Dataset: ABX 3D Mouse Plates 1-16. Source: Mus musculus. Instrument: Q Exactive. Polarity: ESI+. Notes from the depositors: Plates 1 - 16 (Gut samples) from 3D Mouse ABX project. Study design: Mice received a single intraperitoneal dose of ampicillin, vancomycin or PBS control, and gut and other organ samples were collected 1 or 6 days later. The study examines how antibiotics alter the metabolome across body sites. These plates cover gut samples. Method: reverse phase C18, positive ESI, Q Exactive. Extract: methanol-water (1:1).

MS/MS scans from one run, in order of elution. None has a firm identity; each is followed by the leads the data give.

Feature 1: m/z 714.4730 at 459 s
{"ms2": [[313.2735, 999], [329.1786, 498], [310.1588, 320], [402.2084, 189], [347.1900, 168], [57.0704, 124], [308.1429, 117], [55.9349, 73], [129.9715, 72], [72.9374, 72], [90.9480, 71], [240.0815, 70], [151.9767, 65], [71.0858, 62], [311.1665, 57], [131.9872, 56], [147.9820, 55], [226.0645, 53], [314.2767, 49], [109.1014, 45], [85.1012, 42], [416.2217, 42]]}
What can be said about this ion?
By mass alone: 71.0858 C5H11+, 57.0704 C4H9+.

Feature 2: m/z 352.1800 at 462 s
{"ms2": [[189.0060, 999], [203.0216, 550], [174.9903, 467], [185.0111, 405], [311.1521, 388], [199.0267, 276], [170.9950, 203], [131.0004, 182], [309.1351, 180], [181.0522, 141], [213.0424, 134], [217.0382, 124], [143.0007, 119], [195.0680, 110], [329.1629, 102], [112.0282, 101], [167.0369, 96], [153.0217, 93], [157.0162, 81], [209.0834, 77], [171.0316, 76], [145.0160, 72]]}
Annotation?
Reads as metal adduct ion. Estimated probability 0.76.

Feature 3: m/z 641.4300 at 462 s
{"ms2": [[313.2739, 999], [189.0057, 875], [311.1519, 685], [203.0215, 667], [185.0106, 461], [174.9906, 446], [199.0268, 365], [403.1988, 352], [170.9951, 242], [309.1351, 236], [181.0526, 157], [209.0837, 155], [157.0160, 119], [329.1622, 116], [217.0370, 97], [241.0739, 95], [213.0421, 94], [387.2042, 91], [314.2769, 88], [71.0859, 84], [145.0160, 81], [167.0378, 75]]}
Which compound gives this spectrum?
Tentative composition C34H62N2O7P+. Another ion of the same compound would help confirm this. Estimated probability 0.59.
Assigned peaks: 403.1988: C18H32N2O6P+; 387.2042: C18H32N2O5P+; 329.1622: C15H26N2O4P+; 313.2739: C19H37O3+; 311.1519: C15H24N2O3P+; 241.0739: C10H14N2O3P+; 217.0370: C7H10N2O4P+; 213.0421: C8H10N2O3P+; 203.0215: C6H8N2O4P+; 199.0268: C7H8N2O3P+; 189.0057: C5H6N2O4P+; 185.0106: C6H6N2O3P+; 174.9906: C4H4N2O4P+; 170.9951: C5H4N2O3P+; 71.0859: C5H11+

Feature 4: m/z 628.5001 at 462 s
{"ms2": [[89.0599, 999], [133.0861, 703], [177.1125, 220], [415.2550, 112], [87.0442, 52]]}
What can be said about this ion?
[M+NH4]+ of C32H66O10; a weak lead is CCCCCCCCCCCCCCOCCOCCOCCOCCOCCOCCOCCOCCOCCO or something close to it. Class: Organooxygen compounds. Estimated probability 0.66.
Assigned peaks: 415.2550: C18H39O10+; 177.1125: C8H17O4+; 133.0861: C6H13O3+; 89.0599: C4H9O2+; 87.0442: C4H7O2+
Possible structures for C32H66O10 [M+NH4]+ (probability): 0.66 CCCCCCCCCCCCCCOCCOCCOCCOCCOCCOCCOCCOCCOCCO; 0.34 none of these

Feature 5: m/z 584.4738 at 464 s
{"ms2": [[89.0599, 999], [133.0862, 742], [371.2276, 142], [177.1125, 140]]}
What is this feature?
[M+NH4]+ of C30H62O9; a weak lead is CCCCCCCCCCCCCCOCCOCCOCCOCCOCCOCCOCCOCCO or something close to it. Class: Organooxygen compounds. Estimated probability 0.60.
Assigned peaks: 371.2276: C16H35O9+; 177.1125: C8H17O4+; 133.0862: C6H13O3+; 89.0599: C4H9O2+
Possible structures for C30H62O9 [M+NH4]+ (probability): 0.60 CCCCCCCCCCCCCCOCCOCCOCCOCCOCCOCCOCCOCCO; 0.40 none of these

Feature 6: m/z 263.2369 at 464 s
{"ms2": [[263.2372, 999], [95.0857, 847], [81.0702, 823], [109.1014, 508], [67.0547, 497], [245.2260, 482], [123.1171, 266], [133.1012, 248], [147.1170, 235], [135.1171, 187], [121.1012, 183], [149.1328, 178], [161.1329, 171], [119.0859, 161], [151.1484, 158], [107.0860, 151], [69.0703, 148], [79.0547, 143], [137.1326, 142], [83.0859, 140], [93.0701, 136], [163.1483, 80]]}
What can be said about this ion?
The ion is C18H31O+. Class: Fatty Acyls. Estimated probability 1.00.
Assigned peaks: 263.2372: C18H31O+ precursor; 245.2260: C18H29+ (loss of H2O); 163.1483: C12H19+; 161.1329: C12H17+; 151.1484: C11H19+; 149.1328: C11H17+; 147.1170: C11H15+; 137.1326: C10H17+; 135.1171: C10H15+; 133.1012: C10H13+; 123.1171: C9H15+; 121.1012: C9H13+; 119.0859: C9H11+; 109.1014: C8H13+; 107.0860: C8H11+; 95.0857: C7H11+; 93.0701: C7H9+; 83.0859: C6H11+; 81.0702: C6H9+; 79.0547: C6H7+; 69.0703: C5H9+; 67.0547: C5H7+

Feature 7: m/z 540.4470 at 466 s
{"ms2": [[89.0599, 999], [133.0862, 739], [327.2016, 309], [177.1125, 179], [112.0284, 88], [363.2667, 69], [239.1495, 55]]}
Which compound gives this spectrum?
[M+NH4]+ of C28H58O8; a weak lead is CCCCCCCCCCCCCCOCCOCCOCCOCCOCCOCCOCCO or something close to it. Class: Organooxygen compounds. Estimated probability 0.60.
Assigned peaks: 327.2016: C14H31O8+; 239.1495: C10H23O6+
Possible structures for C28H58O8 [M+NH4]+ (probability): 0.60 CCCCCCCCCCCCCCOCCOCCOCCOCCOCCOCCOCCO; 0.40 none of these

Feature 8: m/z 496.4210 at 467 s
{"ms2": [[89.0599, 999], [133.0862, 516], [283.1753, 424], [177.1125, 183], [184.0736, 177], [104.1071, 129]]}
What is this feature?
Likely formula C26H54O7 ([M+NH4]+, ion C26H58NO7+). Class: Organooxygen compounds. Estimated probability 0.90.
Assigned peaks: 283.1753: C12H27O7+
Possible structures for C26H54O7 [M+NH4]+ (probability): 0.30 3,6,9,12,15,18-Hexaoxadotriacontan-1-ol, CCCCCCCCCCCCCCOCCOCCOCCOCCOCCOCCO; 0.07 CCCCCCCCCCCCC(C)OCCOCCOCCOCCOCCOCCO (in silico); 0.63 none of these

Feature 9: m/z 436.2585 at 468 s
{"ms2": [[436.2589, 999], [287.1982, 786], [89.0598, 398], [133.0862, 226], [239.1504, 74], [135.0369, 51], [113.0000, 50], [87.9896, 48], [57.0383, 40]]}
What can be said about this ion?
By mass alone: 133.0862 C6H13O3+, 89.0598 C4H9O2+. Possible markers: 133.0862 (polyethylene glycol unit), 89.0598 (polyethylene glycol unit).

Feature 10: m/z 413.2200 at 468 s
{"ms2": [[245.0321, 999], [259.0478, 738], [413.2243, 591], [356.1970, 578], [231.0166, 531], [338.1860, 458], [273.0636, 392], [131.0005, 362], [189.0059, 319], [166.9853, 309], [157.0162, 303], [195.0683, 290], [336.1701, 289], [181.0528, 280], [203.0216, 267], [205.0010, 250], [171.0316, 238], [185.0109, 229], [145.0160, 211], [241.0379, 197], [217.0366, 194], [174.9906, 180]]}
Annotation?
Reads as calcium adduct ion (CaC18H35N3O5+). Estimated probability 0.62.

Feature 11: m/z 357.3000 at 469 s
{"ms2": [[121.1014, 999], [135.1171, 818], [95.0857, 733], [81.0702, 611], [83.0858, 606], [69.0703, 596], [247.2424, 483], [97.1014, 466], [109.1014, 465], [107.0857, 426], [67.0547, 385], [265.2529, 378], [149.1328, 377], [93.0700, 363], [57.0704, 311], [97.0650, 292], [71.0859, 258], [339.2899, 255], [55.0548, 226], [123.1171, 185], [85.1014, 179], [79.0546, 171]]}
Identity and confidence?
Tentatively the lipid MG 18:1 (C21H40O4, [M+H]+). Estimated probability 0.51.
Assigned peaks: 339.2899: C21H39O3+ (loss of H2O); 265.2529: C18H33O+ (loss of C3H8O3); 247.2424: C18H31+; 149.1328: C11H17+; 135.1171: C10H15+; 123.1171: C9H15+; 121.1014: C9H13+; 109.1014: C8H13+; 107.0857: C8H11+; 97.1014: C7H13+; 97.0650: C6H9O+; 95.0857: C7H11+; 93.0700: C7H9+; 85.1014: C6H13+; 83.0858: C6H11+; 81.0702: C6H9+; 79.0546: C6H7+; 71.0859: C5H11+; 69.0703: C5H9+; 67.0547: C5H7+; 57.0704: C4H9+; 55.0548: C4H7+

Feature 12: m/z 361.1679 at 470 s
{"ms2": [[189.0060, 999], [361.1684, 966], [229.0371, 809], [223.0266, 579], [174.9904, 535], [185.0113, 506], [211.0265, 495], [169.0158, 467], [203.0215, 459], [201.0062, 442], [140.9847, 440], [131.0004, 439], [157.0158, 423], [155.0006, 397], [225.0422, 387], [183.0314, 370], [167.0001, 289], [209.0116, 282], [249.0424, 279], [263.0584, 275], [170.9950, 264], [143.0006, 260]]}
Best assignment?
Reads as nickel adduct ion (NiC17H35O2S+). Estimated probability 0.69.

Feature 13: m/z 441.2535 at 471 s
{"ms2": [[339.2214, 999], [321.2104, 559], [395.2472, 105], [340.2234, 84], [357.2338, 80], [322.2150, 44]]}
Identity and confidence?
Ranked ion formulas (unconfirmed): C21H37N4O4S+ 0.26.

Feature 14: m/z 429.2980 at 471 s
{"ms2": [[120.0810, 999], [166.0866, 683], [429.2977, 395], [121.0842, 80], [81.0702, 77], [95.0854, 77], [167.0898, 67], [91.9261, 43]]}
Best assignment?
By mass alone: 166.0866 C9H12NO2+, 120.0810 C8H10N+, 95.0854 C7H11+, 81.0702 C6H9+. Possible markers: 120.0810 (phenylalanine immonium).

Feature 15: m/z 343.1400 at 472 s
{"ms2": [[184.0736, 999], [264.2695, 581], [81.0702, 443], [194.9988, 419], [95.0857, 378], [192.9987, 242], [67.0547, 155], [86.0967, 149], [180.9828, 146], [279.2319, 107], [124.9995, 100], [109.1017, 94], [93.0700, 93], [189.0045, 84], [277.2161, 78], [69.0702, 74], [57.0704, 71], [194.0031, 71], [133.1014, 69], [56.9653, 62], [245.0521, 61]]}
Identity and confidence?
By mass alone: 133.1014 C10H13+, 109.1017 C8H13+, 95.0857 C7H11+, 93.0700 C7H9+, 86.0967 C5H12N+, 81.0702 C6H9+, 69.0702 C5H9+, 67.0547 C5H7+, 57.0704 C4H9+.

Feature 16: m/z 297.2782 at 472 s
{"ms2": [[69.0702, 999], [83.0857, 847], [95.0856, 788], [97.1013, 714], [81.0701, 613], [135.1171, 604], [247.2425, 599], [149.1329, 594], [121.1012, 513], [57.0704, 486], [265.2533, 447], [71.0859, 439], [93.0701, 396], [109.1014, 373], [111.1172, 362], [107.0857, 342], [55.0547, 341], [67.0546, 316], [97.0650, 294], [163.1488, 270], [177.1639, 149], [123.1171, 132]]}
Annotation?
Tentatively the lipid FA 18:1 methyl ester (C19H36O2, [M+H]+). Estimated probability 0.65.
Assigned peaks: 265.2533: C18H33O+ (loss of CH4O); 247.2425: C18H31+ (loss of CH6O2); 163.1488: C12H19+; 149.1329: C11H17+; 135.1171: C10H15+; 123.1171: C9H15+; 121.1012: C9H13+; 111.1172: C8H15+; 109.1014: C8H13+; 107.0857: C8H11+; 97.1013: C7H13+; 97.0650: C6H9O+; 95.0856: C7H11+; 93.0701: C7H9+; 83.0857: C6H11+; 81.0701: C6H9+; 71.0859: C5H11+; 69.0702: C5H9+; 67.0546: C5H7+; 57.0704: C4H9+; 55.0547: C4H7+

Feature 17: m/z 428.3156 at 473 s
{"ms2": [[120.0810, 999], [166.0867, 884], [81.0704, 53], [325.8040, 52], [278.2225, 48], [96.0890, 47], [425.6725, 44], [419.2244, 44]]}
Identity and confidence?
Tentatively the lipid FA 18:2 amide of phenylalanine (C27H41NO3, [M+H]+). Estimated probability 0.67.
Assigned peaks: 166.0867: C9H12NO2+; 120.0810: C8H10N+; 81.0704: C6H9+

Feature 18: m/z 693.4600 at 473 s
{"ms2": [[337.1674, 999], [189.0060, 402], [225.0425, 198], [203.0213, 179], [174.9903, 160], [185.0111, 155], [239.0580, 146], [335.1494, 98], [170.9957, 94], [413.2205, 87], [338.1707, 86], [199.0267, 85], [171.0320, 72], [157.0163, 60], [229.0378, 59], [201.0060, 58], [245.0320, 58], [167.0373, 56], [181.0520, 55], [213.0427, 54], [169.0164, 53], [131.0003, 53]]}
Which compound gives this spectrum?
Ranked ion formulas (unconfirmed): C38H66N2O7P+ 0.23.

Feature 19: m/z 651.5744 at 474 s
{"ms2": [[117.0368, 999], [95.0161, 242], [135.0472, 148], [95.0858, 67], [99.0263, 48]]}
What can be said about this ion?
By mass alone: 95.0858 C7H11+. Ranked ion formulas (unconfirmed): C41H79O3S+ 0.33.

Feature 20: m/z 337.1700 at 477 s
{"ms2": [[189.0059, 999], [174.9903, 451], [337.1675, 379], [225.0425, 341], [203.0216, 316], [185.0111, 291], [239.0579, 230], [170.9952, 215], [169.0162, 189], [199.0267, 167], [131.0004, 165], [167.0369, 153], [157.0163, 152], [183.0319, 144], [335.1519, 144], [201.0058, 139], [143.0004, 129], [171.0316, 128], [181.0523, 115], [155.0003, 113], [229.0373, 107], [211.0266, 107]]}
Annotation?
Reads as nickel adduct ion (NiC15H35O2S+). Estimated probability 0.66.

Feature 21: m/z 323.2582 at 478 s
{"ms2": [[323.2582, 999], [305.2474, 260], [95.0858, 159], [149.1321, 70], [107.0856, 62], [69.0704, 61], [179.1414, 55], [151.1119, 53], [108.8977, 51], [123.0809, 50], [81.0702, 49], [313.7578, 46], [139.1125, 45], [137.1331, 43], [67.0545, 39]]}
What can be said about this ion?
[M+H]+ of C20H34O3; a weak lead is CCCc1oc(CCCCCCCCCCC(=O)O)c(C)c1C or something close to it. Estimated probability 0.52.
Assigned peaks: 323.2582: C20H35O3+ precursor; 305.2474: C20H33O2+ (loss of H2O); 151.1119: C10H15O+; 149.1321: C11H17+; 139.1125: C9H15O+; 137.1331: C10H17+; 123.0809: C8H11O+; 107.0856: C8H11+; 95.0858: C7H11+; 81.0702: C6H9+; 69.0704: C5H9+; 67.0545: C5H7+
Possible structures for C20H34O3 [M+H]+ (probability): 0.52 CCCc1oc(CCCCCCCCCCC(=O)O)c(C)c1C; 0.03 CCCCCc1oc(CCCCCCCCC(=O)O)c(C)c1C; 0.45 none of these

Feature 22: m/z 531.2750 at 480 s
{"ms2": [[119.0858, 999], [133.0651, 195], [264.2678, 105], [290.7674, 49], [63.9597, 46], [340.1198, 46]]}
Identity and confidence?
By mass alone: 119.0858 C9H11+. Ranked ion formulas (unconfirmed): C33H39O6+ 0.13; C34H35N4O2+ 0.11.
